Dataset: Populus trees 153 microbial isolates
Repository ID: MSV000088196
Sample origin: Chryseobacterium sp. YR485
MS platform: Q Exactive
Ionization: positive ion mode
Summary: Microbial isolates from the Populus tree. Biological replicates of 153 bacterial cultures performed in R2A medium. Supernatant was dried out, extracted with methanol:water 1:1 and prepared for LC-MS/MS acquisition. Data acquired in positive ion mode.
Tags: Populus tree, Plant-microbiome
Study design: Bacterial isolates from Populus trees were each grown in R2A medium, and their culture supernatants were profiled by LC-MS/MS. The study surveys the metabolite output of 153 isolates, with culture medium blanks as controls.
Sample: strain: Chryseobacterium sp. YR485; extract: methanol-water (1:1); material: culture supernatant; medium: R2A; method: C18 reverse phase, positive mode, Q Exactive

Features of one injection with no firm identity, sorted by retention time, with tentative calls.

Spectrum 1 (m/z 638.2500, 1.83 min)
m/z:215.103 h:999 ion:C9H15N2O4+; m/z:567.194 h:822 ion:C24H31N4O12+ (H9NO3 lost); m/z:585.204 h:551 ion:C24H33N4O13+ (2 H2O + NH3 lost); m/z:549.183 h:497; m/z:233.113 h:484 ion:C9H17N2O5+; m/z:603.215 h:401 ion:C24H35N4O14+ (H2O + NH3 lost); m/z:325.103 h:313 ion:C14H17N2O7+; m/z:469.193 h:264; m/z:335.088 h:237 ion:C15H15N2O7+; m/z:621.225 h:220 ion:C24H37N4O15+ (NH3 lost)
Assignment: Tentative composition C24H40N5O15+.

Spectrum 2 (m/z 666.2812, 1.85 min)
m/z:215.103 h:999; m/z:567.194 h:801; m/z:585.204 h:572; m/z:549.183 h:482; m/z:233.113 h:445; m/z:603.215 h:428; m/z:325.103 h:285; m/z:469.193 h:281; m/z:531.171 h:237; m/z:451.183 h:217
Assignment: Formula candidates: C38H40N3O8+ (score 0.09, explains 84%).

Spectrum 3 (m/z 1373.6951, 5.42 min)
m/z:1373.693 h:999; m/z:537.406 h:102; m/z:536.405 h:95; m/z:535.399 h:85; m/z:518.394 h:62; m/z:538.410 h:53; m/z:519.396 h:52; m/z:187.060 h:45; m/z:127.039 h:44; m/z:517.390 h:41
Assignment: Fragments with one fitting formula: 127.039 C6H7O3+.

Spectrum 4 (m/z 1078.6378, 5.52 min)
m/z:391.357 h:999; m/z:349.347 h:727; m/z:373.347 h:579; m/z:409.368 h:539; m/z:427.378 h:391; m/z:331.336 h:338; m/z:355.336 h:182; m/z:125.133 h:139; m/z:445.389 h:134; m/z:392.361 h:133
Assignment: Fragments with one fitting formula: 125.133 C9H17+.

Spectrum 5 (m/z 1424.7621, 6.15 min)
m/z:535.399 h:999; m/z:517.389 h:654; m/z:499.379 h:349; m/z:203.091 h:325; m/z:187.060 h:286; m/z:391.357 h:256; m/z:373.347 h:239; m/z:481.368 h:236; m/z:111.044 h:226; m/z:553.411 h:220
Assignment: Fragments with one fitting formula: 111.044 C6H7O2+.

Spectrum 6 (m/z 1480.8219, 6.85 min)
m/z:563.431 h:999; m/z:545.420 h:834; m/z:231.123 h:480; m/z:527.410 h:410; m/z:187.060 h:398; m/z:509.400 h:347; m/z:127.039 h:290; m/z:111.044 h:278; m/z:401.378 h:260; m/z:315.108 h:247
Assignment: Fragments with one fitting formula: 127.039 C6H7O3+, 111.044 C6H7O2+.

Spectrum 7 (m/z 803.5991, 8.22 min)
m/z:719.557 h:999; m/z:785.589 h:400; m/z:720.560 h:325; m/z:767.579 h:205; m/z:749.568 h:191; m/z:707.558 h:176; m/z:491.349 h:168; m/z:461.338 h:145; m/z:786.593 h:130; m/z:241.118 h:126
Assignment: Neutral losses: H2O to 785.589, 2 H2O to 767.579, 3 H2O to 749.568.

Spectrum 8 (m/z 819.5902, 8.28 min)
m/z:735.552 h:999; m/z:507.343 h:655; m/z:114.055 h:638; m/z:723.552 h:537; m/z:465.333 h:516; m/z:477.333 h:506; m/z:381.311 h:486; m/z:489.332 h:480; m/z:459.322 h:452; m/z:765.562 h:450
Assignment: Fragments with one fitting formula: 114.055 C5H8NO2+.

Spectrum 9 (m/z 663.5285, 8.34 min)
m/z:663.528 h:999 ion:C37H72N2NaO6+ precursor; m/z:137.069 h:761 ion:C5H10N2NaO+; m/z:549.449 h:393 ion:C32H62NaO5+; m/z:405.309 h:133 ion:C22H42N2NaO3+; m/z:550.453 h:84; m/z:645.520 h:58 ion:C37H70N2NaO5+ (H2O lost); m/z:495.266 h:49; m/z:646.506 h:48; m/z:123.080 h:46 ion:C8H11O+; m/z:387.299 h:43 ion:C22H40N2NaO2+
Assignment: Likely formula C37H72N2O6 ([M+Na]+, ion C37H72N2NaO6+). This ion alone may not settle the call.
